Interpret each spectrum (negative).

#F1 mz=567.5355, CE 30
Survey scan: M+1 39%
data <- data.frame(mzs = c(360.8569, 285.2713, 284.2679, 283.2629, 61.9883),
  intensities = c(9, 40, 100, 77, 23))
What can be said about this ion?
Composition C36H71O4-; not identified further. Much of the strong signal is not assigned to this ion. Eluted at 6.3 min.

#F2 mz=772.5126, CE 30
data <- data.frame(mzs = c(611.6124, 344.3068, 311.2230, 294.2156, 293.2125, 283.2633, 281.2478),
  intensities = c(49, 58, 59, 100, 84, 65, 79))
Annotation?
Ion formula probably C41H75NO10P-. Likely class: Glycerophospholipids. Eluted at 6.3 min.
Peaks:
  311.2230 C18H31O4-
  293.2125 C18H29O3-
  283.2633 C18H35O2-
  281.2478 C18H33O2-

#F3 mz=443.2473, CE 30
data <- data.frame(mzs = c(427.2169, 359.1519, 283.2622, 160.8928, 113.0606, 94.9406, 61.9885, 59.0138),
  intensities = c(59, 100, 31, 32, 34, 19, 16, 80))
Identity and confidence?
No annotation. The spectrum may be mixed. Eluted at 6.3 min.

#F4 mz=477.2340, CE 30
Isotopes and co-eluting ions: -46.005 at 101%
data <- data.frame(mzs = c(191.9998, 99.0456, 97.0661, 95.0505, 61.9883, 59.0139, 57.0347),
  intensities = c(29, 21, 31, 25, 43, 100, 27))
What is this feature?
Composition C22H37O11-; not identified further. A better scan would help confirm this. Eluted at 6.3 min.
Peaks:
  99.0456 C5H7O2-
  97.0661 C6H9O-
  95.0505 C6H7O-
  59.0139 C2H3O2-
  57.0347 C3H5O-

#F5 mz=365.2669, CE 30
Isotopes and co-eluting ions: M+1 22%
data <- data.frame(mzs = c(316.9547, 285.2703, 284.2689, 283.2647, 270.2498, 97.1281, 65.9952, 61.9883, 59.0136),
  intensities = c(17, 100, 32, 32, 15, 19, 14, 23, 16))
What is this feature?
Ion formula probably C20H38NaO4-. Another ion of the same compound would help confirm this. Much of the strong signal is not assigned to this ion. Eluted at 6.3 min.

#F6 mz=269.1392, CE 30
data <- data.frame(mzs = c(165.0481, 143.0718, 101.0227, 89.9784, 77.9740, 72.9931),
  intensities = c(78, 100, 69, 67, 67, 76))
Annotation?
Ion formula probably C14H21O5-. The spectrum may be mixed. Eluted at 6.3 min.

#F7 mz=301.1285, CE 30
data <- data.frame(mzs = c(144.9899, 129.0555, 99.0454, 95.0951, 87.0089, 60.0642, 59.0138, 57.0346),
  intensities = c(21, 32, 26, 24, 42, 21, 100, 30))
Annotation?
Ion formula probably C14H21O7-. The spectrum may be mixed. Eluted at 6.3 min.
Peaks:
  129.0555 C6H9O3-
  99.0454 C5H7O2-
  87.0089 C3H3O3-
  59.0138 C2H3O2-
  57.0346 C3H5O-

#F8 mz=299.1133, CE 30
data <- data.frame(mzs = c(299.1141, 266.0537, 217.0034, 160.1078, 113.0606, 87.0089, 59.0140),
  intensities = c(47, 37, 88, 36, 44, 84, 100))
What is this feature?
Composition C14H19O7-; not identified further. A better scan would help confirm this. The spectrum may be mixed. Eluted at 6.3 min.
Peaks:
  299.1141 C14H19O7- precursor
  113.0606 C6H9O2-
  87.0089 C3H3O3-
  59.0140 C2H3O2-

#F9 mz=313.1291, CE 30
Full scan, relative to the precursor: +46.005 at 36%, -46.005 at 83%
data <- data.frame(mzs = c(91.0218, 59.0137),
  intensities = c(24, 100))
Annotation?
Composition C15H21O7-; not identified further. A better scan would help confirm this. Eluted at 6.3 min.
Peaks:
  59.0137 C2H3O2-

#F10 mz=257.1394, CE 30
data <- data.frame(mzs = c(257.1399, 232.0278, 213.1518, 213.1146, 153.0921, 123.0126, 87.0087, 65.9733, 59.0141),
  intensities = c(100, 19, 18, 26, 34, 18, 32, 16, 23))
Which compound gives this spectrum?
Composition C13H21O5-; not identified further. A better scan would help confirm this. The spectrum may be mixed. Eluted at 6.3 min.

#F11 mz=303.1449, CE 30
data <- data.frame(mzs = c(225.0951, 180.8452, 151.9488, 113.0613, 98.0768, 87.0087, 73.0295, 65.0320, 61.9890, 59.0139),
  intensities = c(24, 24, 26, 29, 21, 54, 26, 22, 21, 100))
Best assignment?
Composition C14H23O7-; not identified further. A better scan would help confirm this. The spectrum may be mixed. Eluted at 6.3 min.
Peaks:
  113.0613 C6H9O2-
  87.0087 C3H3O3-
  73.0295 C3H5O2-
  59.0139 C2H3O2-

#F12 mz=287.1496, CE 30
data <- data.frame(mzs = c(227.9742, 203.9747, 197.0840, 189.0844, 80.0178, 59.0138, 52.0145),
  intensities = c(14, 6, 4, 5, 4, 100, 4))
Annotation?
Ion formula probably C14H23O6-. The spectrum may be mixed. Eluted at 6.3 min.
Peaks:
  59.0138 C2H3O2-

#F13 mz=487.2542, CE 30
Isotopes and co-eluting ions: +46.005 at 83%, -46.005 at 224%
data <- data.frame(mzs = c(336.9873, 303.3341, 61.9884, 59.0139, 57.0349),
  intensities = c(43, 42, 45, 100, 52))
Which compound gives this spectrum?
Ion formula probably C24H39O10-. Eluted at 6.3 min.
Peaks:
  59.0139 C2H3O2-
  57.0349 C3H5O-

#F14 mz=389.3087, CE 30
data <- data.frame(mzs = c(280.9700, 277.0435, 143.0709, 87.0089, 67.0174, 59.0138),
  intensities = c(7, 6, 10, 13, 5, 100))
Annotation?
Ranked ion formulas (unconfirmed): C22H45O3S- (69% of fragment height). The spectrum may be mixed. Eluted at 6.3 min.

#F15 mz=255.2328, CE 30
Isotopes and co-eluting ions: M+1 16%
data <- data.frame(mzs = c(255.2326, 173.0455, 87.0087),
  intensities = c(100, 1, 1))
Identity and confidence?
Ion formula probably C16H31O2-. A better scan would help confirm this. Eluted at 6.3 min.

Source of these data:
Species: Caenorhabditis elegans
Instrument: Thermo Orbitrap ID-X Tribrid
Run details: genotype: osm-8(dr170) mutant; medium: NGM plates with OP50, 51 mM NaCl; method: negative mode lipidomics, C18; material: whole worms (day 1 adults); time: day 1 adult; chromatography: Reversed phase; Thermo Accucore Vanquish C18+ UHPLC (100 x 2.1mm, 1.5um)
Title: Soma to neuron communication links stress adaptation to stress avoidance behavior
